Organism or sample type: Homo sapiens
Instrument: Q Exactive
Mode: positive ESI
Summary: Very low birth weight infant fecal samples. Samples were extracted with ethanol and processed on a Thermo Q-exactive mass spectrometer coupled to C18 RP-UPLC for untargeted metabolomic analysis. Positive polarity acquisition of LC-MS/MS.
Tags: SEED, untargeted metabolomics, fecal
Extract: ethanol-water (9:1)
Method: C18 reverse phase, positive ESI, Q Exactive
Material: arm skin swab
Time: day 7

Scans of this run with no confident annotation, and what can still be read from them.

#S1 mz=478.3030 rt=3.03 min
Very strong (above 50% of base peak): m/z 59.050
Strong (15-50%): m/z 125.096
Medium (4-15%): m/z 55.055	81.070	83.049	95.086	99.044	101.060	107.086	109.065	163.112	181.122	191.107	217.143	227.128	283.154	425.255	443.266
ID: Likely formula C23H40O9 ([M+NH4]+, ion C23H44NO9+).
Peak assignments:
  55.055 C4H7+
  59.050 C3H7O+
  81.070 C6H9+
  83.049 C5H7O+
  95.086 C7H11+
  99.044 C5H7O2+
  101.060 C5H9O2+
  107.086 C8H11+
  109.065 C7H9O+
  125.096 C8H13O+
  163.112 C11H15O+
  181.122 C11H17O2+
  191.107 C12H15O2+
  217.143 C11H21O4+
  227.128 C12H19O4+
  425.255 C23H37O7+ loss of 2 H2O + NH3
  443.266 C23H39O8+ loss of H2O + NH3

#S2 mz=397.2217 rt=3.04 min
Very strong (above 50% of base peak): m/z 97.101	125.096	189.112	397.221
Strong (15-50%): m/z 55.055	67.055	81.070	93.070	95.086	99.044	107.086	109.101	127.112	135.081	153.091	171.102	209.117	227.128
ID: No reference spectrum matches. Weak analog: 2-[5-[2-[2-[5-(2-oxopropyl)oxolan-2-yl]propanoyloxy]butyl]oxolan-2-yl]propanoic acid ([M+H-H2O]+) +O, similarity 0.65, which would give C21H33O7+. Ranked ion formulas (unconfirmed): C21H33O7+ (score 0.70, explains 100%). If C21H33O7+: fragment formulas: 227.128 C12H19O4+, 209.117 C12H17O3+, 189.112 C9H17O4+, 171.102 C9H15O3+, 153.091 C9H13O2+, 135.081 C9H11O+, 127.112 C8H15O+, 125.096 C8H13O+, 109.101 C8H13+, 107.086 C8H11+, 99.044 C5H7O2+, 97.101 C7H13+, 95.086 C7H11+, 93.070 C7H9+, 81.070 C6H9+, 67.055 C5H7+, 55.055 C4H7+.

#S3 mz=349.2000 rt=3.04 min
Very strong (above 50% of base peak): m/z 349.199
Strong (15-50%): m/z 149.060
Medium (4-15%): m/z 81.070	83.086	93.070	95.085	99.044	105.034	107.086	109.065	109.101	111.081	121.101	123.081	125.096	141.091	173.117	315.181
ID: Ion formula probably C18H30NaO5+.
Peak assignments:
  81.070 C6H9+
  83.086 C6H11+
  93.070 C7H9+
  95.085 C7H11+
  99.044 C5H7O2+
  105.034 C7H5O+
  107.086 C8H11+
  109.065 C7H9O+
  109.101 C8H13+
  111.081 C7H11O+
  121.101 C9H13+
  123.081 C8H11O+
  125.096 C8H13O+
  141.091 C8H13O2+
  149.060 C9H9O2+
  173.117 C9H17O3+
  349.199 C18H30NaO5+ precursor

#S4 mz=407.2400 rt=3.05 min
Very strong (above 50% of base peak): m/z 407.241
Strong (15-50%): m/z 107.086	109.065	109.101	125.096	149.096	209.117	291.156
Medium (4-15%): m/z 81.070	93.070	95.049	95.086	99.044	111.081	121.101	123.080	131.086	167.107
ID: A weak lead: MG 18:3;O2, C21H36O6, [M+Na]+. Another ion of the same compound would help confirm this.
Peak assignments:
  81.070 C6H9+
  93.070 C7H9+
  95.049 C6H7O+
  95.086 C7H11+
  99.044 C5H7O2+
  107.086 C8H11+
  109.065 C7H9O+
  109.101 C8H13+
  111.081 C7H11O+
  121.101 C9H13+
  123.080 C8H11O+
  125.096 C8H13O+
  131.086 C10H11+
  149.096 C10H13O+
  167.107 C10H15O2+
  209.117 C12H17O3+
  291.156 C15H24NaO4+
  407.241 C21H36NaO6+ precursor

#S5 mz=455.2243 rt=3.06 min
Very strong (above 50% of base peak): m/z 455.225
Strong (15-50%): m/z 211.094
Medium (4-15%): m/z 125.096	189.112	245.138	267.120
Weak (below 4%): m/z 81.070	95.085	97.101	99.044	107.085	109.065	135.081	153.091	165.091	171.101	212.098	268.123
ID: Ion formula probably C21H36NaO9+.
Peak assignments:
  81.070 C6H9+
  95.085 C7H11+
  97.101 C7H13+
  99.044 C5H7O2+
  107.085 C8H11+
  109.065 C7H9O+
  125.096 C8H13O+
  135.081 C9H11O+
  153.091 C9H13O2+
  165.091 C10H13O2+
  171.101 C9H15O3+
  189.112 C9H17O4+
  211.094 C9H16NaO4+
  245.138 C12H21O5+
  267.120 C12H20NaO5+
  455.225 C21H36NaO9+ precursor

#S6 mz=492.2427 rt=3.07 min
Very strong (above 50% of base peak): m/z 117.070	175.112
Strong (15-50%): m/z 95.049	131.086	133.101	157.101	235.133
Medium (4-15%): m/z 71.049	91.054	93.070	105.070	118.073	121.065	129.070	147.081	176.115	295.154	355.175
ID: Likely formula C22H34O11 ([M+NH4]+, ion C22H38NO11+).
Peak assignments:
  71.049 C4H7O+
  91.054 C7H7+
  93.070 C7H9+
  95.049 C6H7O+
  105.070 C8H9+
  117.070 C9H9+
  121.065 C8H9O+
  129.070 C10H9+
  131.086 C10H11+
  133.101 C10H13+
  147.081 C10H11O+
  157.101 C12H13+
  175.112 C12H15O+
  235.133 C14H19O3+
  295.154 C16H23O5+
  355.175 C18H27O7+

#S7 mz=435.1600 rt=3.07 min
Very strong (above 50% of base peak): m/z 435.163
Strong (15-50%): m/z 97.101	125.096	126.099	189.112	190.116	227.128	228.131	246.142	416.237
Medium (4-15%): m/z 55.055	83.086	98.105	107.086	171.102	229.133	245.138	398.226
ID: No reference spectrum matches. No confident formula. Small ions: 107.086 C8H11+, 97.101 C7H13+, 83.086 C6H11+, 55.055 C4H7+.

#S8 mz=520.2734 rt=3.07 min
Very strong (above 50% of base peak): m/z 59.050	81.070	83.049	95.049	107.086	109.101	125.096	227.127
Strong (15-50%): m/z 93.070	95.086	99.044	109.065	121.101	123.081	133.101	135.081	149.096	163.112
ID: Ion formula probably C24H42NO11+. This spectrum alone may not be enough to confirm it.
Peak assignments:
  59.050 C3H7O+
  81.070 C6H9+
  83.049 C5H7O+
  93.070 C7H9+
  95.049 C6H7O+
  95.086 C7H11+
  99.044 C5H7O2+
  107.086 C8H11+
  109.065 C7H9O+
  109.101 C8H13+
  121.101 C9H13+
  123.081 C8H11O+
  125.096 C8H13O+
  133.101 C10H13+
  135.081 C9H11O+
  149.096 C10H13O+
  163.112 C11H15O+
  227.127 C12H19O4+

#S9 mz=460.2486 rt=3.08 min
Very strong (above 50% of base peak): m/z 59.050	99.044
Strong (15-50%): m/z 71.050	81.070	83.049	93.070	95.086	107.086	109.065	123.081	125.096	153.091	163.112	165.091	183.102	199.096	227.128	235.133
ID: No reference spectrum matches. Ranked ion formulas (unconfirmed): C29H34NO4+ (score 0.45, explains 100%). Small ions: 107.086 C8H11+, 95.086 C7H11+, 93.070 C7H9+, 81.070 C6H9+, 71.050 C4H7O+, 59.050 C3H7O+.

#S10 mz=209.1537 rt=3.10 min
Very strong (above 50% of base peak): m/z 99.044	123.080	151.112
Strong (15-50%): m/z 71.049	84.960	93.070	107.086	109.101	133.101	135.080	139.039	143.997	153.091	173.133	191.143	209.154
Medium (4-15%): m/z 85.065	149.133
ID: Likely formula C13H20O2 ([M+H]+, ion C13H21O2+).
Peak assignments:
  71.049 C4H7O+
  85.065 C5H9O+
  93.070 C7H9+
  99.044 C5H7O2+
  107.086 C8H11+
  109.101 C8H13+
  123.080 C8H11O+ loss of C5H10O
  133.101 C10H13+ loss of C3H8O2
  135.080 C9H11O+ loss of C4H10O
  149.133 C11H17+ loss of C2H4O2
  151.112 C10H15O+ loss of C3H6O
  153.091 C9H13O2+ loss of C4H8
  173.133 C13H17+ loss of 2 H2O
  191.143 C13H19O+ loss of H2O
  209.154 C13H21O2+ precursor
Structure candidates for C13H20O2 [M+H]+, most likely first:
  0.11 CC(=O)C=CC12OC1(C)CCCC2(C)C
  0.09 3,5,5-trimethyl-4-(3-oxobutyl)cyclohex-2-en-1-one, CC(=O)CCC1C(C)=CC(=O)CC1(C)C
  0.80 other

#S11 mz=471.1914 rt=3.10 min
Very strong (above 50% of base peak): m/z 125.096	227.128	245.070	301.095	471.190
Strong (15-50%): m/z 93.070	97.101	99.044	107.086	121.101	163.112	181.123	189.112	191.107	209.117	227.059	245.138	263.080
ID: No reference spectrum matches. Ranked ion formulas (unconfirmed): C28H27N2O5+ (score 0.10, explains 100%). Small ions: 121.101 C9H13+, 107.086 C8H11+, 97.101 C7H13+, 93.070 C7H9+.

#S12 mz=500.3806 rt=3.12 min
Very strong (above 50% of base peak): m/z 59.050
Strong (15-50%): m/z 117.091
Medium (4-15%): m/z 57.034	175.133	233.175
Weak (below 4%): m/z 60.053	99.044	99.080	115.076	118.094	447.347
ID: Likely PPG (8), CC(O)COC(C)COC(C)COC(C)COC(C)COC(C)COC(C)COC(C)CO (C24H50O9, [M+NH4]+).
Peak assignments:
  57.034 C3H5O+
  59.050 C3H7O+
  117.091 C6H13O2+
  175.133 C9H19O3+
  233.175 C12H25O4+
Structure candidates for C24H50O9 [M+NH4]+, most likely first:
  0.72 PPG (8), CC(O)COC(C)COC(C)COC(C)COC(C)COC(C)COC(C)COC(C)CO
  0.06 CC(O)COC(C)COC(C)COC(C)COCC(C)OCC(C)OCC(C)OCC(C)O
  0.22 other

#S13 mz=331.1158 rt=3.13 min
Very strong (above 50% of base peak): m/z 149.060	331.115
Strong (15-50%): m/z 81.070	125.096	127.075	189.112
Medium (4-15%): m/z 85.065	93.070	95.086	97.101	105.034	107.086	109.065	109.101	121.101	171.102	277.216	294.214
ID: Ion formula probably C18H19O6+. A better scan would help confirm this.
Peak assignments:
  81.070 C6H9+
  85.065 C5H9O+
  93.070 C7H9+
  95.086 C7H11+
  97.101 C7H13+
  105.034 C7H5O+
  107.086 C8H11+
  109.065 C7H9O+
  109.101 C8H13+
  121.101 C9H13+
  125.096 C8H13O+
  127.075 C7H11O2+
  149.060 C9H9O2+
  331.115 C18H19O6+ precursor

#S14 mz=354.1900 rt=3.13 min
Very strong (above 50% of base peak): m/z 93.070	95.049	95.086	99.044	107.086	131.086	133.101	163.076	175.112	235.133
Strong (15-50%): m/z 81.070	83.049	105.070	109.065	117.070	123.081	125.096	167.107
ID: Ion formula C18H28NO6+; adduct and structure open. A better scan would help confirm this.
Peak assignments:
  81.070 C6H9+
  83.049 C5H7O+
  93.070 C7H9+
  95.049 C6H7O+
  95.086 C7H11+
  99.044 C5H7O2+
  105.070 C8H9+
  107.086 C8H11+
  109.065 C7H9O+
  117.070 C9H9+
  123.081 C8H11O+
  125.096 C8H13O+
  131.086 C10H11+
  133.101 C10H13+
  163.076 C10H11O2+
  167.107 C10H15O2+
  175.112 C12H15O+
  235.133 C14H19O3+

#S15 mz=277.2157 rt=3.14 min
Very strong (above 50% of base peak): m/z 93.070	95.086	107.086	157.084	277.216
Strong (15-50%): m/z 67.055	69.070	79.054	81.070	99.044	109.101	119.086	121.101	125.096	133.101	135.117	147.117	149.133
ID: Ion formula C18H29O2+; adduct and structure open.
Peak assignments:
  67.055 C5H7+
  69.070 C5H9+
  79.054 C6H7+
  81.070 C6H9+
  93.070 C7H9+
  95.086 C7H11+
  99.044 C5H7O2+
  107.086 C8H11+
  109.101 C8H13+
  119.086 C9H11+
  121.101 C9H13+
  125.096 C8H13O+
  133.101 C10H13+
  135.117 C10H15+
  147.117 C11H15+
  149.133 C11H17+
  277.216 C18H29O2+ precursor

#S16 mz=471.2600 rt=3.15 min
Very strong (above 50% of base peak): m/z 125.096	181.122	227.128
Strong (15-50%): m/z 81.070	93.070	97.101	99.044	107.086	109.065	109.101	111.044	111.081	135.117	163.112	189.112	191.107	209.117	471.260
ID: Ion formula probably C24H39O9+.
Peak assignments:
  81.070 C6H9+
  93.070 C7H9+
  97.101 C7H13+
  99.044 C5H7O2+
  107.086 C8H11+
  109.065 C7H9O+
  109.101 C8H13+
  111.044 C6H7O2+
  111.081 C7H11O+
  125.096 C8H13O+
  135.117 C10H15+
  163.112 C11H15O+
  181.122 C11H17O2+
  189.112 C9H17O4+
  191.107 C12H15O2+
  209.117 C12H17O3+
  227.128 C12H19O4+
  471.260 C24H39O9+ precursor

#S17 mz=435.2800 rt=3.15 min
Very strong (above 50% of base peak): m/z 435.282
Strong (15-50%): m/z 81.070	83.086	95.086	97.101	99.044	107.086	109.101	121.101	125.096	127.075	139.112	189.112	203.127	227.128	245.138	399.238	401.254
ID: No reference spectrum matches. No confident formula. Small ions: 121.101 C9H13+, 109.101 C8H13+, 107.086 C8H11+, 97.101 C7H13+, 95.086 C7H11+, 83.086 C6H11+, 81.070 C6H9+.

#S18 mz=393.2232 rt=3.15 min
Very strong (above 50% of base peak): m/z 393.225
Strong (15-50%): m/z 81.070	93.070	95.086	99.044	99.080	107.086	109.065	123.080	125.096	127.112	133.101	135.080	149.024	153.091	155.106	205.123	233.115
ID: Ion formula probably C20H34NaO6+. A better scan would help confirm this.
Peak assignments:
  81.070 C6H9+
  93.070 C7H9+
  95.086 C7H11+
  99.044 C5H7O2+
  99.080 C6H11O+
  107.086 C8H11+
  109.065 C7H9O+
  123.080 C8H11O+
  125.096 C8H13O+
  127.112 C8H15O+
  133.101 C10H13+
  135.080 C9H11O+
  149.024 C8H5O3+
  153.091 C9H13O2+
  155.106 C9H15O2+
  205.123 C13H17O2+
  233.115 C12H18NaO3+
  393.225 C20H34NaO6+ precursor

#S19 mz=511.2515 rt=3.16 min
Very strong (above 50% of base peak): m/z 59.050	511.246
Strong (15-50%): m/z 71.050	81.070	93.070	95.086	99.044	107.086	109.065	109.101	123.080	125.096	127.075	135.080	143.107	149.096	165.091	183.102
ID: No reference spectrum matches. Ranked ion formulas (unconfirmed): C26H39O10+ (score 0.21, explains 100%). Small ions: 109.101 C8H13+, 109.065 C7H9O+, 107.086 C8H11+, 95.086 C7H11+, 93.070 C7H9+, 81.070 C6H9+, 71.050 C4H7O+, 59.050 C3H7O+.

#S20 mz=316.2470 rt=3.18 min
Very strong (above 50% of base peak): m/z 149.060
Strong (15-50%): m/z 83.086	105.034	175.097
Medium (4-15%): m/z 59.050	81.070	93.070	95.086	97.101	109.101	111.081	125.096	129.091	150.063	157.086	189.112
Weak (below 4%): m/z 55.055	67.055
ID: Ion formula probably C17H34NO4+. A better scan would help confirm this.
Peak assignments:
  59.050 C3H7O+
  81.070 C6H9+
  83.086 C6H11+
  93.070 C7H9+
  95.086 C7H11+
  97.101 C7H13+
  105.034 C7H5O+
  109.101 C8H13+
  111.081 C7H11O+
  125.096 C8H13O+
  129.091 C7H13O2+
  149.060 C9H9O2+
  157.086 C8H13O3+
  175.097 C8H15O4+
  189.112 C9H17O4+

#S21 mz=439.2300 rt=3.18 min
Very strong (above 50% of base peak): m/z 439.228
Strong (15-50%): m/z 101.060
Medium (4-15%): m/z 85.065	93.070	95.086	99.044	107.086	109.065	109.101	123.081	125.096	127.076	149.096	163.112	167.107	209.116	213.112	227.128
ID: Likely formula C21H36O8 ([M+Na]+, ion C21H36NaO8+). A better scan would help confirm this.
Peak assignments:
  85.065 C5H9O+
  93.070 C7H9+
  95.086 C7H11+
  99.044 C5H7O2+
  101.060 C5H9O2+
  107.086 C8H11+
  109.065 C7H9O+
  109.101 C8H13+
  123.081 C8H11O+
  125.096 C8H13O+
  127.076 C7H11O2+
  149.096 C10H13O+
  163.112 C11H15O+
  167.107 C10H15O2+
  209.116 C10H18NaO3+
  213.112 C11H17O4+
  227.128 C12H19O4+
  439.228 C21H36NaO8+ precursor

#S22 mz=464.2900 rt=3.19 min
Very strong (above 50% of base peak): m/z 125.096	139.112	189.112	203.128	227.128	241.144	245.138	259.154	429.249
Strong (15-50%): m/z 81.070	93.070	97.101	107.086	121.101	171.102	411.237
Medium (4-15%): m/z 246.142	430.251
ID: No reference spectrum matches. No confident formula. Small ions: 121.101 C9H13+, 107.086 C8H11+, 97.101 C7H13+, 93.070 C7H9+, 81.070 C6H9+.

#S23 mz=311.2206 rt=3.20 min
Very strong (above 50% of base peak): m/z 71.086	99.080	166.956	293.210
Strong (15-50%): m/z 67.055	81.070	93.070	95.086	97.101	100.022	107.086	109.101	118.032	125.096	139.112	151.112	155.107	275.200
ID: Ion formula probably C18H31O4+.
Peak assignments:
  67.055 C5H7+
  71.086 C5H11+
  81.070 C6H9+
  93.070 C7H9+
  95.086 C7H11+
  97.101 C7H13+
  99.080 C6H11O+
  107.086 C8H11+
  109.101 C8H13+
  125.096 C8H13O+
  139.112 C9H15O+
  151.112 C10H15O+
  155.107 C9H15O2+
  275.200 C18H27O2+ loss of 2 H2O
  293.210 C18H29O3+ loss of H2O

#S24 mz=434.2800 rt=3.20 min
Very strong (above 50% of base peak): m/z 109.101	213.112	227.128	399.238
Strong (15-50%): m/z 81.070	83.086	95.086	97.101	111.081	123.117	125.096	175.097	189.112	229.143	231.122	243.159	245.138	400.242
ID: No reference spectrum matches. No confident formula. Small ions: 123.117 C9H15+, 109.101 C8H13+, 97.101 C7H13+, 95.086 C7H11+, 83.086 C6H11+, 81.070 C6H9+.

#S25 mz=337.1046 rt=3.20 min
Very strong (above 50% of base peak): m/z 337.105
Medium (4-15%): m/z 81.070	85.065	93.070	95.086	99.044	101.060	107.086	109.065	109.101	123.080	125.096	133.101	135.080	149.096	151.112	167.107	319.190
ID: Ion formula probably C18H18NaO5+.
Peak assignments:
  81.070 C6H9+
  85.065 C5H9O+
  93.070 C7H9+
  95.086 C7H11+
  99.044 C5H7O2+
  101.060 C5H9O2+
  107.086 C8H11+
  109.065 C7H9O+
  109.101 C8H13+
  123.080 C8H11O+
  125.096 C8H13O+
  133.101 C10H13+
  135.080 C9H11O+
  149.096 C10H13O+
  151.112 C10H15O+
  167.107 C10H15O2+
  337.105 C18H18NaO5+ precursor
